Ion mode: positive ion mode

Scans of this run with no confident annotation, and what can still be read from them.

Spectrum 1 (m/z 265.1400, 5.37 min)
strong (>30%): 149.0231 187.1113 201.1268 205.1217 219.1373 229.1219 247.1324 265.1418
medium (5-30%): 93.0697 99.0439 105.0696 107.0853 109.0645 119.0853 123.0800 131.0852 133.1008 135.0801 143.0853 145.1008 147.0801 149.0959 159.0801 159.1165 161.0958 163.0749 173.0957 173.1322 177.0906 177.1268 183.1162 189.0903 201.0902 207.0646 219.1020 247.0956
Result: Low-mass fragments fit 123.0800 C8H11O+, 109.0645 C7H9O+, 107.0853 C8H11+, 99.0439 C5H7O2+, 93.0697 C7H9+. No confident formula. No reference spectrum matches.

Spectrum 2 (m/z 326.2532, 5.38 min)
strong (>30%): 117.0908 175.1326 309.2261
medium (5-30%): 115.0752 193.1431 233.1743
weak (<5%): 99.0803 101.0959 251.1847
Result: Tentatively PPG (5), CC(O)COC(C)COC(C)COC(C)COC(C)CO or a related isomer (C15H32O6, [M+NH4]+). Estimated probability 0.57.
Fragment ions: 309.2261: C15H33O6+ loss of NH3; 233.1743: C12H25O4+ loss of C3H11NO2; 193.1431: C9H21O4+; 175.1326: C9H19O3+; 117.0908: C6H13O2+; 115.0752: C6H11O2+; 99.0803: C6H11O+
Ranked candidates for C15H32O6 [M+NH4]+: PPG (5), CC(O)COC(C)COC(C)COC(C)COC(C)CO (0.33); OCCCOCCCOCCCOCCCOCCCO (0.22); CC(O)COCC(C)OCC(C)OCC(C)OCC(C)O (in silico) (0.06); CC(O)COC(C)COCC(C)OCC(C)OCC(C)O (0.04); CC(O)COCC(C)OC(C)COCC(C)OC(C)CO (0.03); other (0.32)

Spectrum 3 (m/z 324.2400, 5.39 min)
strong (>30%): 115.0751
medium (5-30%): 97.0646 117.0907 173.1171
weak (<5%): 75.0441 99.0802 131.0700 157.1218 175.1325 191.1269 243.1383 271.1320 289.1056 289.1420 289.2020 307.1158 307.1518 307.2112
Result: Low-mass fragments fit 117.0907 C6H13O2+, 115.0751 C6H11O2+, 97.0646 C6H9O+. No confident formula. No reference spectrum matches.

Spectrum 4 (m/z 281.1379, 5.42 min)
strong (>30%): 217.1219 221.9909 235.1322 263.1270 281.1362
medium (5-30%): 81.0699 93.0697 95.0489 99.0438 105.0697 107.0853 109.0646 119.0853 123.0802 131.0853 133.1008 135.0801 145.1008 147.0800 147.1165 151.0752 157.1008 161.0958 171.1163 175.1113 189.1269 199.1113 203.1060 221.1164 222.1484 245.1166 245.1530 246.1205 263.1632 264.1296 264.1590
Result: C15H21O5+; most likely C15H20O5 as [M+H]+. No structure assigned. Estimated probability 0.83.
Fragment ions: 281.1362: precursor; 263.1270: C15H19O4+ loss of H2O; 245.1166: C15H17O3+ loss of 2 H2O; 235.1322: C14H19O3+ loss of CH2O2; 221.1164: C13H17O3+ loss of C2H4O2; 217.1219: C14H17O2+ loss of CH2O2 + H2O; 203.1060: C13H15O2+ loss of C2H6O3; 199.1113: C14H15O+ loss of CH6O4; 189.1269: C13H17O+ loss of C2H4O4; 175.1113: C12H15O+; 171.1163: C13H15+; 161.0958: C11H13O+; 157.1008: C12H13+; 151.0752: C9H11O2+; 147.1165: C11H15+; 147.0800: C10H11O+; 135.0801: C9H11O+; 131.0853: C10H11+; 123.0802: C8H11O+; 119.0853: C9H11+; 109.0646: C7H9O+; 107.0853: C8H11+; 105.0697: C8H9+; 99.0438: C5H7O2+; 95.0489: C6H7O+; 93.0697: C7H9+; 81.0699: C6H9+

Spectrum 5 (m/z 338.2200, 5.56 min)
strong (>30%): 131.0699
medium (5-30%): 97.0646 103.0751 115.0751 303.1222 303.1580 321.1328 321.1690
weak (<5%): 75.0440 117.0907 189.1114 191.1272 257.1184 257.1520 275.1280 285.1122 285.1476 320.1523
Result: Low-mass fragments fit 131.0699 C6H11O3+, 115.0751 C6H11O2+, 103.0751 C5H11O2+, 97.0646 C6H9O+. No confident formula. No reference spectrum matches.

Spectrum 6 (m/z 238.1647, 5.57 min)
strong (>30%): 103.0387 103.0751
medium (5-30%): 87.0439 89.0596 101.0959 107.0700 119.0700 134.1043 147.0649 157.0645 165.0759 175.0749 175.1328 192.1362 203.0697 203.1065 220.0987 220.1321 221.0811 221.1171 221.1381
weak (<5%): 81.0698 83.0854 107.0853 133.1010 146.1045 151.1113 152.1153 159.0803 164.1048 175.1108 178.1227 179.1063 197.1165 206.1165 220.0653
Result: C10H24NO5+; most likely C10H20O5 as [M+NH4]+. No structure assigned. Estimated probability 0.90.
Fragment ions: 221.1381: C10H21O5+ loss of NH3; 175.1328: C9H19O3+ loss of CH5NO2; 165.0759: C6H13O5+ loss of C4H11N; 119.0700: C5H11O3+; 107.0700: C4H11O3+; 103.0751: C5H11O2+; 103.0387: C4H7O3+; 101.0959: C6H13O+; 89.0596: C4H9O2+; 87.0439: C4H7O2+; 83.0854: C6H11+; 81.0698: C6H9+
Ranked candidates for C10H20O5 [M+NH4]+: 2-[2-(2-butoxyethoxy)ethoxy]acetic acid, CCCCOCCOCCOCC(=O)O (0.42); other (0.58)

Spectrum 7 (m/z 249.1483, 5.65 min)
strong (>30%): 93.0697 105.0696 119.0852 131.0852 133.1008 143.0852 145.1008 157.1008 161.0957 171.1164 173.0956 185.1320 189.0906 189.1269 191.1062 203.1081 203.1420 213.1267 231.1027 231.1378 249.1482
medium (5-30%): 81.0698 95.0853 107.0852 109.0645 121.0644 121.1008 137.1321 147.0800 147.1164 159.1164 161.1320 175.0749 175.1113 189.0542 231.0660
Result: Ion formula C15H21O3+; adduct and structure open. Estimated probability 1.00.
Fragment ions: 249.1482: precursor; 231.1378: C15H19O2+ loss of H2O; 213.1267: C15H17O+ loss of 2 H2O; 203.1420: C14H19O+ loss of CH2O2; 191.1062: C12H15O2+ loss of C3H6O; 189.1269: C13H17O+ loss of C2H4O2; 189.0906: C12H13O2+ loss of C3H8O; 185.1320: C14H17+ loss of CH2O2 + H2O; 175.1113: C12H15O+ loss of C3H6O2; 175.0749: C11H11O2+ loss of C4H10O; 173.0956: C12H13O+ loss of C3H8O2; 171.1164: C13H15+ loss of C2H6O3; 161.1320: C12H17+ loss of C3H4O3; 161.0957: C11H13O+ loss of C4H8O2; 157.1008: C12H13+ loss of C3H8O3; 147.1164: C11H15+; 147.0800: C10H11O+; 143.0852: C11H11+; 137.1321: C10H17+; 131.0852: C10H11+; 121.0644: C8H9O+; 119.0852: C9H11+; 109.0645: C7H9O+; 107.0852: C8H11+; 105.0696: C8H9+; 95.0853: C7H11+; 93.0697: C7H9+; 81.0698: C6H9+

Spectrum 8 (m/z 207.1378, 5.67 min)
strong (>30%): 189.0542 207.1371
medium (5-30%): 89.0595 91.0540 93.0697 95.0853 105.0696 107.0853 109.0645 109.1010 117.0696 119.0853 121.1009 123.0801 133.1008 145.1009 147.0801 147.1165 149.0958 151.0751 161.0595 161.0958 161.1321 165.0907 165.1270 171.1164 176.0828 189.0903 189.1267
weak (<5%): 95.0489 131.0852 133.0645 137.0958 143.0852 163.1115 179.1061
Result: Ion formula C13H19O2+; adduct and structure open. May be an in-source fragment. Estimated probability 0.99.
Fragment ions: 207.1371: precursor; 189.1267: C13H17O+ loss of H2O; 179.1061: C11H15O2+ loss of C2H4; 171.1164: C13H15+ loss of 2 H2O; 165.1270: C11H17O+ loss of C2H2O; 165.0907: C10H13O2+ loss of C3H6; 163.1115: C11H15O+ loss of C2H4O; 161.1321: C12H17+ loss of CH2O2; 161.0958: C11H13O+ loss of C2H6O; 151.0751: C9H11O2+ loss of C4H8; 149.0958: C10H13O+ loss of C3H6O; 147.1165: C11H15+ loss of C2H4O2; 147.0801: C10H11O+ loss of C3H8O; 143.0852: C11H11+ loss of C2H8O2; 137.0958: C9H13O+ loss of C4H6O; 133.0645: C9H9O+ loss of C4H10O; 131.0852: C10H11+ loss of C3H8O2; 123.0801: C8H11O+ loss of C5H8O; 119.0853: C9H11+ loss of C4H8O2; 117.0696: C9H9+ loss of C4H10O2; 109.1010: C8H13+ loss of C5H6O2; 109.0645: C7H9O+ loss of C6H10O; 107.0853: C8H11+; 105.0696: C8H9+; 95.0853: C7H11+; 95.0489: C6H7O+; 93.0697: C7H9+; 91.0540: C7H7+

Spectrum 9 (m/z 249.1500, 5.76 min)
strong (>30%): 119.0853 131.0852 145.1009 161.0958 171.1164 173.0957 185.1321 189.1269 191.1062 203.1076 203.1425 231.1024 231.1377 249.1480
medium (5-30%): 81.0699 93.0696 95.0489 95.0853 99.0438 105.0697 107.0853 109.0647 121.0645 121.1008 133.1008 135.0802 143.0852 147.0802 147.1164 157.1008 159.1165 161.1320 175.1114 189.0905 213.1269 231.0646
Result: Losses from the precursor: C2H6O to 203.1076. Low-mass fragments fit 171.1164 C13H15+, 161.1320 C12H17+, 157.1008 C12H13+, 147.1164 C11H15+, 143.0852 C11H11+, 135.0802 C9H11O+, 131.0852 C10H11+, 121.0645 C8H9O+, 119.0853 C9H11+, 109.0647 C7H9O+, 107.0853 C8H11+, 105.0697 C8H9+, 99.0438 C5H7O2+, 95.0853 C7H11+, 95.0489 C6H7O+, 93.0696 C7H9+, 81.0699 C6H9+. No confident formula. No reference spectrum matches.

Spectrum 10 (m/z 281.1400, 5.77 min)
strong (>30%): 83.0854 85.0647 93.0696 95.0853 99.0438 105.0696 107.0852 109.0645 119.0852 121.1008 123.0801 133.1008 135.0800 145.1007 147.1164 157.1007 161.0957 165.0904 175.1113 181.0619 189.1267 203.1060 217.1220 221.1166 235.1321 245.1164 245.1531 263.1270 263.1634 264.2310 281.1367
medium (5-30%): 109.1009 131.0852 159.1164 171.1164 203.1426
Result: Best ion formula, uncertain: C15H21O5+. Estimated probability 0.80.
Fragment ions: 281.1367: precursor; 263.1270: C15H19O4+ loss of H2O; 245.1164: C15H17O3+ loss of 2 H2O; 235.1321: C14H19O3+ loss of CH2O2; 221.1166: C13H17O3+ loss of C2H4O2; 217.1220: C14H17O2+ loss of CH2O2 + H2O; 203.1426: C14H19O+ loss of CH2O4; 203.1060: C13H15O2+ loss of C2H6O3; 189.1267: C13H17O+ loss of C2H4O4; 175.1113: C12H15O+; 171.1164: C13H15+; 165.0904: C10H13O2+; 161.0957: C11H13O+; 157.1007: C12H13+; 147.1164: C11H15+; 135.0800: C9H11O+; 131.0852: C10H11+; 123.0801: C8H11O+; 119.0852: C9H11+; 109.1009: C8H13+; 109.0645: C7H9O+; 107.0852: C8H11+; 105.0696: C8H9+; 99.0438: C5H7O2+; 95.0853: C7H11+; 93.0696: C7H9+; 85.0647: C5H9O+; 83.0854: C6H11+

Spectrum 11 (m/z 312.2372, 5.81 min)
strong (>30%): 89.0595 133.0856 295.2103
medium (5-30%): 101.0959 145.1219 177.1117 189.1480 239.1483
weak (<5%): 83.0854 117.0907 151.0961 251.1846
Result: Likely 2-[2-[2-[2-(2-butoxyethoxy)ethoxy]ethoxy]ethoxy]ethanol, CCCCOCCOCCOCCOCCOCCO (C14H30O6, [M+NH4]+). Likely class: Organooxygen compounds. Estimated probability 0.73.
Fragment ions: 295.2103: C14H31O6+ loss of NH3; 239.1483: C10H23O6+ loss of C4H11N; 145.1219: C8H17O2+; 101.0959: C6H13O+; 89.0595: C4H9O2+; 83.0854: C6H11+
Ranked candidates for C14H30O6 [M+NH4]+: 2-[2-[2-[2-(2-butoxyethoxy)ethoxy]ethoxy]ethoxy]ethanol, CCCCOCCOCCOCCOCCOCCO (0.73); other (0.27)

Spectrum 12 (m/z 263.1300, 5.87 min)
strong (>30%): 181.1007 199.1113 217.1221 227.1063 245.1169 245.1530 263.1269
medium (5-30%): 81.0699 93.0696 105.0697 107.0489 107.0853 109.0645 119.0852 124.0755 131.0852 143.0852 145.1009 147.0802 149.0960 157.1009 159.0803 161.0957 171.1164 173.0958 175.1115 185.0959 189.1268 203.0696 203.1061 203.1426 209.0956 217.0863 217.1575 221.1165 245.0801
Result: Best ion formula, uncertain: C15H19O4+. Estimated probability 0.80.
Fragment ions: 263.1269: precursor; 245.1169: C15H17O3+ loss of H2O; 227.1063: C15H15O2+ loss of 2 H2O; 221.1165: C13H17O3+ loss of C2H2O; 217.1221: C14H17O2+ loss of CH2O2; 217.0863: C13H13O3+ loss of C2H6O; 209.0956: C15H13O+ loss of 3 H2O; 203.1061: C13H15O2+ loss of C2H4O2; 203.0696: C12H11O3+ loss of C3H8O; 199.1113: C14H15O+ loss of CH2O2 + H2O; 189.1268: C13H17O+ loss of C2H2O3; 185.0959: C13H13O+ loss of C2H6O3; 181.1007: C14H13+ loss of CH6O4; 175.1115: C12H15O+ loss of C3H4O3; 173.0958: C12H13O+ loss of C3H6O3; 171.1164: C13H15+ loss of C2H4O4; 161.0957: C11H13O+; 159.0803: C11H11O+; 157.1009: C12H13+; 149.0960: C10H13O+; 147.0802: C10H11O+; 143.0852: C11H11+; 131.0852: C10H11+; 119.0852: C9H11+; 109.0645: C7H9O+; 107.0853: C8H11+; 107.0489: C7H7O+; 105.0697: C8H9+; 93.0696: C7H9+; 81.0699: C6H9+

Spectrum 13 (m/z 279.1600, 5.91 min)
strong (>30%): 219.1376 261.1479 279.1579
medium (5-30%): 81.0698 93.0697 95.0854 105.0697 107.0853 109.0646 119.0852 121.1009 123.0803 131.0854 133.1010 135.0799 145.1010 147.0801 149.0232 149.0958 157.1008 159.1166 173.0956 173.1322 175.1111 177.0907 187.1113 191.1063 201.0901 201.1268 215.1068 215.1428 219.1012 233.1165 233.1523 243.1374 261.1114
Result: Losses from the precursor: CH2O2 + H2O to 215.1428. Low-mass fragments fit 173.1322 C13H17+, 157.1008 C12H13+, 149.0958 C10H13O+, 135.0799 C9H11O+, 131.0854 C10H11+, 123.0803 C8H11O+, 119.0852 C9H11+, 109.0646 C7H9O+, 107.0853 C8H11+, 105.0697 C8H9+, 95.0854 C7H11+, 93.0697 C7H9+, 81.0698 C6H9+. No confident formula. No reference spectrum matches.

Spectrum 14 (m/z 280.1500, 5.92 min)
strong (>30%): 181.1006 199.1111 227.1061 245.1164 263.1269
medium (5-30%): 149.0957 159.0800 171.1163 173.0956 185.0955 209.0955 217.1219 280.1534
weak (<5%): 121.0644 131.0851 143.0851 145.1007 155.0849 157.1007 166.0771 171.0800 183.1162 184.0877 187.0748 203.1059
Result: No confident formula. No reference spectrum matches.

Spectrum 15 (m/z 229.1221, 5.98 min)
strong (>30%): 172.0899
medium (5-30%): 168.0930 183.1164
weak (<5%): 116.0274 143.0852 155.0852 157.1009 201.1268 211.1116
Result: Ion formula C15H17O2+; adduct and structure open.
